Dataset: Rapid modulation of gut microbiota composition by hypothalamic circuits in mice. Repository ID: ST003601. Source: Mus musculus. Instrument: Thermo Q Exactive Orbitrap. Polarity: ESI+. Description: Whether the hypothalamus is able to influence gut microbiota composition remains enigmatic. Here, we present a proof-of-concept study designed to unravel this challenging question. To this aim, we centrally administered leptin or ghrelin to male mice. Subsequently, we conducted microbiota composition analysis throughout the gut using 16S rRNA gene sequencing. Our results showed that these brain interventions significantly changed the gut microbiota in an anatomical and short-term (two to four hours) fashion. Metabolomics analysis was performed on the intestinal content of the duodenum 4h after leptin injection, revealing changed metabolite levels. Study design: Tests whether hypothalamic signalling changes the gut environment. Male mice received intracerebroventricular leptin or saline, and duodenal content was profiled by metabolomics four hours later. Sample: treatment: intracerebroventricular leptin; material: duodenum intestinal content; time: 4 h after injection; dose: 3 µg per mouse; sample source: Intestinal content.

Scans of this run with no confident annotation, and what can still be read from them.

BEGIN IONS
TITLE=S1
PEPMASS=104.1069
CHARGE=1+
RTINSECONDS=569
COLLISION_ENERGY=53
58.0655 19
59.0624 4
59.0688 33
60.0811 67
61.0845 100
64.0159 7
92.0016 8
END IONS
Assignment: Best structure, with high confidence: Choline, C[N+](C)(C)CCO (C5H14NO, [M]+). Some main peaks are unassigned, so the spectrum may be mixed.

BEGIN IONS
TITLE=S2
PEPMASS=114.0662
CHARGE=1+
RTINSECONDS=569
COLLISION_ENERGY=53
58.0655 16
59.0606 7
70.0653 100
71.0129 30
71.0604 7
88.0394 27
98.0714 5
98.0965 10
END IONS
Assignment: Ion C4H8N3O+, likely [M+H]+ of C4H7N3O; structure open.

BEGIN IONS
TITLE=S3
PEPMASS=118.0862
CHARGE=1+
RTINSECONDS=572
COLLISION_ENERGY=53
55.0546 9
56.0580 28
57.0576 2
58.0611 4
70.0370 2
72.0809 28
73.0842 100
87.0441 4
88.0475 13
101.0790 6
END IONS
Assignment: Ion formula C5H12NO2+; adduct and structure open. Some main peaks are unassigned, so the spectrum may be mixed.

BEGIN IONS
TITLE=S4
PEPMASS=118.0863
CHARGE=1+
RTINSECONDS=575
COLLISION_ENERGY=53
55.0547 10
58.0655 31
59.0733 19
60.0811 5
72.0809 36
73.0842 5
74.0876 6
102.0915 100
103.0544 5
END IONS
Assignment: Ion formula C5H12NO2+; adduct and structure open.

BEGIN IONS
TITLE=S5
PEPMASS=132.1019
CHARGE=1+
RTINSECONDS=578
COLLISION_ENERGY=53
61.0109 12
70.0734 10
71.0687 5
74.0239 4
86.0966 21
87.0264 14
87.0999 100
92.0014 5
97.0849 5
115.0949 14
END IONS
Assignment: Ion formula C6H14NO2+; adduct and structure open. Possibly formed in the source. Some main peaks are unassigned, so the spectrum may be mixed.

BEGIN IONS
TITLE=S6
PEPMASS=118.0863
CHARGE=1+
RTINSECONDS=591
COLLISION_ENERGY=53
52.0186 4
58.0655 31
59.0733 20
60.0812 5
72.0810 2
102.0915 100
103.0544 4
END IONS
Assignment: Ion formula C5H12NO2+; adduct and structure open.

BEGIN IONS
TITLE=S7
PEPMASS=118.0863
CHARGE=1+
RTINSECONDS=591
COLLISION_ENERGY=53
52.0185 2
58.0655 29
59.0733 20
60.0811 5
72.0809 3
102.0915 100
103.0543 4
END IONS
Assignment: Ion formula C5H12NO2+; adduct and structure open.

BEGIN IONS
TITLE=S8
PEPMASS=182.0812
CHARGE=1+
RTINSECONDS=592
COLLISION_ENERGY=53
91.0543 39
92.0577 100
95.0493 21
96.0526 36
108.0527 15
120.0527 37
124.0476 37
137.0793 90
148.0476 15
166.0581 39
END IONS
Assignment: Ion formula C9H12NO3+; adduct and structure open. Some main peaks are unassigned, so the spectrum may be mixed.

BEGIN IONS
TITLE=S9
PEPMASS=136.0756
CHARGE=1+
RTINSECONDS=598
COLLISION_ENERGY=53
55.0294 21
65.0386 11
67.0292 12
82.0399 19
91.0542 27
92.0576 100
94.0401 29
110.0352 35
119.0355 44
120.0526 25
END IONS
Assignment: Ion formula probably C8H10NO+. Some main peaks are unassigned, so the spectrum may be mixed.

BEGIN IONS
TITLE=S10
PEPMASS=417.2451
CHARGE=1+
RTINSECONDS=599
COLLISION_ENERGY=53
60.0447 28 C2H6NO+
69.0702 16 C5H9+
70.0652 66 C4H8N+
70.0735 10
71.0686 16
86.0965 100 C5H12N+
87.0998 45
92.0011 29 C4N2O+•
116.0707 11 C5H10NO2+
254.1797 10
END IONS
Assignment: Ion C17H33N6O6+, likely [M+H]+ of C17H32N6O6; structure open. This scan alone may not settle the call.

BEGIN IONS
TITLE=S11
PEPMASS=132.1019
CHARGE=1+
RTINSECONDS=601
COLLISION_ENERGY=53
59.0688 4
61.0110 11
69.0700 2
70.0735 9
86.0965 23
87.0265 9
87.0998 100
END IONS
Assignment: Ion C6H14NO2+, likely [M+H]+ of C6H13NO2; structure open. Some main peaks are unassigned, so the spectrum may be mixed.

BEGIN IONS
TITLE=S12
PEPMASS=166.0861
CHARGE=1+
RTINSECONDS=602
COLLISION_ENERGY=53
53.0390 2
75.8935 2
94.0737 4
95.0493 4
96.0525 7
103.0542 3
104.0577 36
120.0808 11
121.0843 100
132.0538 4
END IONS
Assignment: Ion formula C9H12NO2+; adduct and structure open. Some main peaks are unassigned, so the spectrum may be mixed.

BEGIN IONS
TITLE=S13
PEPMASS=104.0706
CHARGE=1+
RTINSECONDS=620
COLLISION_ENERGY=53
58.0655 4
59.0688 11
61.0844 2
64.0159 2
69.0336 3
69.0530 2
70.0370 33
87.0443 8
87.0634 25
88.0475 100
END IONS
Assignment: Ion formula C4H10NO2+; adduct and structure open. Some main peaks are unassigned, so the spectrum may be mixed.

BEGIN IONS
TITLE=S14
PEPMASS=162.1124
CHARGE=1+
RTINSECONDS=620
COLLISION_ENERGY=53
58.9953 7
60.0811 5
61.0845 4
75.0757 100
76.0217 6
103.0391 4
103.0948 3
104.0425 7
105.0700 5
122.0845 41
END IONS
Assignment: Ion formula C7H16NO3+; adduct and structure open. Some main peaks are unassigned, so the spectrum may be mixed.

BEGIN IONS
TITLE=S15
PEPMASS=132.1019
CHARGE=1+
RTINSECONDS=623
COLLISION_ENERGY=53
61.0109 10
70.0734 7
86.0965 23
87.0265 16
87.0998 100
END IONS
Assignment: Ion C6H14NO2+, likely [M+H]+ of C6H13NO2; structure open. Some main peaks are unassigned, so the spectrum may be mixed.
